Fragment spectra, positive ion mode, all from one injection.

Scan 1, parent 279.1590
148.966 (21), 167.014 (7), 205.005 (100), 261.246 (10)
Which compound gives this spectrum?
Ion formula C16H23O4+; adduct and structure open. A better scan would help confirm this. Much of the strong signal is not assigned to this ion. RT 1552 s.

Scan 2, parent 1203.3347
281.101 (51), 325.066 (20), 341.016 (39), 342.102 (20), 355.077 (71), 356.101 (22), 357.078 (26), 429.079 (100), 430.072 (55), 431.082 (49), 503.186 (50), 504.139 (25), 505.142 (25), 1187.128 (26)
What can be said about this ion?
Reads as siloxane background ion. A better scan would help confirm this. Confidence 0.93. RT 1555 s.

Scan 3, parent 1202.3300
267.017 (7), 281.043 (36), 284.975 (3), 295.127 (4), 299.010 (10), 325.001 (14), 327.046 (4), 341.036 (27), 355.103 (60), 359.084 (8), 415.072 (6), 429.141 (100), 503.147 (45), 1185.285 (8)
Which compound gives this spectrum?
Reads as siloxane background ion. A better scan would help confirm this. Confidence 0.93. RT 1556 s.

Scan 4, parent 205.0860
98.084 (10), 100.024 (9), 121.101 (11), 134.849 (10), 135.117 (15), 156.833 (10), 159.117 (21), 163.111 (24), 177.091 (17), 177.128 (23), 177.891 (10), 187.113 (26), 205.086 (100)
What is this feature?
Ion formula probably C12H13O3+. A better scan would help confirm this. RT 1560 s.

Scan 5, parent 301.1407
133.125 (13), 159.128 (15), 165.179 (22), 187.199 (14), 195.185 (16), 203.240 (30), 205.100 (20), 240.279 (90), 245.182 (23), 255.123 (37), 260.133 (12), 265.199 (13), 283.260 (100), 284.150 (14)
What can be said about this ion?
Ion formula probably C16H22NaO4+. A better scan would help confirm this. Much of the strong signal is not assigned to this ion. RT 1572 s.

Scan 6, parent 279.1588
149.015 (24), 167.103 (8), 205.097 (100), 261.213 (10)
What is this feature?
Ion formula C16H23O4+; adduct and structure open. A better scan would help confirm this. Much of the strong signal is not assigned to this ion. RT 1582 s.

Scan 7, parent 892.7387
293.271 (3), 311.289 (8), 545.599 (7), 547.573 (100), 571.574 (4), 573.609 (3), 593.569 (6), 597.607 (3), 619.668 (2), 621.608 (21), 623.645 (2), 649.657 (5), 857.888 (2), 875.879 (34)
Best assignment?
Ion formula probably C57H98NO6+. A better scan would help confirm this. RT 1585 s.

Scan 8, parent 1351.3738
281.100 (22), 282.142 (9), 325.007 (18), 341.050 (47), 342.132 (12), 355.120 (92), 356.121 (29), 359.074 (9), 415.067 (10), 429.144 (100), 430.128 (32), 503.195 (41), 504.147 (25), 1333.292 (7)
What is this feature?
Reads as siloxane background ion. A better scan would help confirm this. Confidence 0.93. RT 1590 s.

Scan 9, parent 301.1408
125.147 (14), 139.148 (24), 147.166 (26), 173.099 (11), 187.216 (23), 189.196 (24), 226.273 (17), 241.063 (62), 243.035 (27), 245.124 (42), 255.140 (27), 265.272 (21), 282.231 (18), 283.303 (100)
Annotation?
Ion formula C16H22NaO4+; adduct and structure open. Another ion of the same compound would help confirm this. Much of the strong signal is not assigned to this ion. RT 1595 s.

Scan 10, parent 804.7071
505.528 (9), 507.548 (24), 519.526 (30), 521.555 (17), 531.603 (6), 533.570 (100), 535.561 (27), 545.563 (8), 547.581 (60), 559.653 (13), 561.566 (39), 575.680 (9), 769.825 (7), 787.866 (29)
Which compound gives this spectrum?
Ion formula probably C50H94NO6+. RT 1598 s.

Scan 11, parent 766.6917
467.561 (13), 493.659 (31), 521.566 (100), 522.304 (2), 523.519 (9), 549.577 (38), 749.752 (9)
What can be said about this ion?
Ion formula probably C47H92NO6+. RT 1599 s.
Fragment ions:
- m/z 521.566 C36H73O+

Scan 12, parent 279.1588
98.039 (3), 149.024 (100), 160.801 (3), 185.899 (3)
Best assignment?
Ion C16H23O4+, likely [M+H]+ of C16H22O4; structure open. Likely class: Benzene and substituted derivatives. Confidence 0.78. RT 1604 s.
Candidates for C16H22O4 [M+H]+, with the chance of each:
- 0.27 Dibutyl phthalate, CCCCOC(=O)c1ccccc1C(=O)OCCCC
- 0.07 Octyl hydrogen phthalate, CCCCCCCCOC(=O)c1ccccc1C(=O)O
- 0.07 Diisobutyl phthalate, CC(C)COC(=O)c1ccccc1C(=O)OCC(C)C
- 0.59 none of these
Fragment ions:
- m/z 149.024 C8H5O3+

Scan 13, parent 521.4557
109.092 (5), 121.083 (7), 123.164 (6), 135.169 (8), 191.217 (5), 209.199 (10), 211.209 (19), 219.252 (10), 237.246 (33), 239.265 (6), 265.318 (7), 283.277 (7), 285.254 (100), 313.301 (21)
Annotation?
Ion formula probably C33H61O4+. A better scan would help confirm this. Much of the strong signal is not assigned to this ion. RT 1611 s.

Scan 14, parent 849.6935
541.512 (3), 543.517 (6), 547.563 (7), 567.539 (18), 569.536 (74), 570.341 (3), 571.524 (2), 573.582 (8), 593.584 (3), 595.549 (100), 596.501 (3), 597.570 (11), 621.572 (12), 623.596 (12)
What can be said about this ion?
Ion formula probably C53H94NaO6+. A better scan would help confirm this. RT 1615 s.

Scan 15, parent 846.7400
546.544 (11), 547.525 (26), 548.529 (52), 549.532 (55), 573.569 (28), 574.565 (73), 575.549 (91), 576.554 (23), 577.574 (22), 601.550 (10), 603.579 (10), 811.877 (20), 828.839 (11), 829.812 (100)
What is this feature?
Ion formula probably C53H98NO6+. The selected precursor is its M+2 isotope peak. RT 1619 s.

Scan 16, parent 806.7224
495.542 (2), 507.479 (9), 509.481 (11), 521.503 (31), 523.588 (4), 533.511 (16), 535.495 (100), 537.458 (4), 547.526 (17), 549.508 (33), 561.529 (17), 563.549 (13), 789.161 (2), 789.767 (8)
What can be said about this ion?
Ion formula probably C50H96NO6+. RT 1628 s.

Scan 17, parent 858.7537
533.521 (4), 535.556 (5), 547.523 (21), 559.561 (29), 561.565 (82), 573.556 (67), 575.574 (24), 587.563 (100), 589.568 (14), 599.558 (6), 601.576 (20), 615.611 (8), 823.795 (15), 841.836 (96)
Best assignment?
Ion formula probably C54H100NO6+. RT 1628 s.

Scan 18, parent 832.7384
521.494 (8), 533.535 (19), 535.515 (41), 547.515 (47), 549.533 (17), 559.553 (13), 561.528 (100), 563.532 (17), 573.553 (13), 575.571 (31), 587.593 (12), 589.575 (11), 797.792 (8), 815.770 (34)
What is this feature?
Ion formula probably C52H98NO6+. RT 1632 s.

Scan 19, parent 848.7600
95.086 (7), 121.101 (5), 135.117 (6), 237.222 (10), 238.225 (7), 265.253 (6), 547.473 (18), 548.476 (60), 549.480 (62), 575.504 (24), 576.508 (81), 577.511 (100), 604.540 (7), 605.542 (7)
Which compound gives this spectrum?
Ion formula probably C53H100NO6+. The selected precursor is its M+2 isotope peak. RT 1635 s.

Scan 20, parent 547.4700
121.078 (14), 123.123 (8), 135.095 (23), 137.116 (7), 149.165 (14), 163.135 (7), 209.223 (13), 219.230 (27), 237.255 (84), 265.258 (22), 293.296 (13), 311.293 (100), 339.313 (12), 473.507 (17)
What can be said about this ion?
Ion formula probably C35H63O4+. A better scan would help confirm this. Much of the strong signal is not assigned to this ion. RT 1636 s.

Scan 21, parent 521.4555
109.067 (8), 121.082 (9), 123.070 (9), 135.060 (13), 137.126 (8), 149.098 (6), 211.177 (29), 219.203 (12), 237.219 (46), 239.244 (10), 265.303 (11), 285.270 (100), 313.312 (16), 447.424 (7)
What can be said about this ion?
Ion formula probably C33H61O4+. A better scan would help confirm this. Much of the strong signal is not assigned to this ion. RT 1638 s.

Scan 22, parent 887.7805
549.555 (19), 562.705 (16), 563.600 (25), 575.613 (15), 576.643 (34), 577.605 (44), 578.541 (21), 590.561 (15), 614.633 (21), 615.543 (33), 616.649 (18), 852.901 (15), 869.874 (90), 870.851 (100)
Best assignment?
Ion formula C55H103N2O6+; adduct and structure open. Another ion of the same compound would help confirm this. RT 1640 s.

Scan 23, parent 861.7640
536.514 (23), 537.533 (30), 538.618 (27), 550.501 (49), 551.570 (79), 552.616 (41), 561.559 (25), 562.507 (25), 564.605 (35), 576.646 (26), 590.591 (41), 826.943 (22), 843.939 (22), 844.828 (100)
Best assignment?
Ion formula probably C53H101N2O6+. Another ion of the same compound would help confirm this. RT 1641 s.

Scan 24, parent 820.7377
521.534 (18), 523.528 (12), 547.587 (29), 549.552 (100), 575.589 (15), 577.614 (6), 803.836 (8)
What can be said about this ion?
Ion formula C51H98NO6+; adduct and structure open. A better scan would help confirm this. RT 1642 s.

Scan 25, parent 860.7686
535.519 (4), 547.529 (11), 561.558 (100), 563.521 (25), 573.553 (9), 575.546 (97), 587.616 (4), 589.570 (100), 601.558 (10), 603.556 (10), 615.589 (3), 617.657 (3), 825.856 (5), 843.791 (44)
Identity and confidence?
Ion formula probably C54H102NO6+. RT 1650 s.

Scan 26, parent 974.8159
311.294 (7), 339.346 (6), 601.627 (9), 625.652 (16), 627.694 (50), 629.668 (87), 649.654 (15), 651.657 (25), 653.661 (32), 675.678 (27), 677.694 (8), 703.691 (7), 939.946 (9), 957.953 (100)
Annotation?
Ion formula probably C63H108NO6+. RT 1653 s.

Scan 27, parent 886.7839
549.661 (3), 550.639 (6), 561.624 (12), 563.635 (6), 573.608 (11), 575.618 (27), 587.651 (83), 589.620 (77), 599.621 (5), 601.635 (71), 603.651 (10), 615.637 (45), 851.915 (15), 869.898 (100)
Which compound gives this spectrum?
Ion formula C56H104NO6+; adduct and structure open. A better scan would help confirm this. RT 1654 s.

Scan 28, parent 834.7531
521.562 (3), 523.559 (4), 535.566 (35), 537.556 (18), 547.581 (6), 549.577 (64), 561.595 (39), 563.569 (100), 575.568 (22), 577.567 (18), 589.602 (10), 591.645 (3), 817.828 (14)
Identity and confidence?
Ion formula C52H100NO6+; adduct and structure open. A better scan would help confirm this. RT 1657 s.

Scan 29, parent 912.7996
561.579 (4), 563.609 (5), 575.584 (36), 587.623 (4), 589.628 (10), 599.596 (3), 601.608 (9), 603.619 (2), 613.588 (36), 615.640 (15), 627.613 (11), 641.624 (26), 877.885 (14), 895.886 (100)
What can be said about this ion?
Ion formula probably C58H106NO6+. RT 1661 s.

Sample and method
Source: Homo sapiens
Mass spectrometer: LTQ Orbitrap Velos
Extract: chloroform/methanol lipid phase (MPLEx)
Time: 48 h
Treatment: Ebola virus infection
Method: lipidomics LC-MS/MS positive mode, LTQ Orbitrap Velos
Material: hepatocarcinoma cell line cells
Study: Hepatocarcinoma cell line Lipidome response to Ebola (GNPS)
Accession: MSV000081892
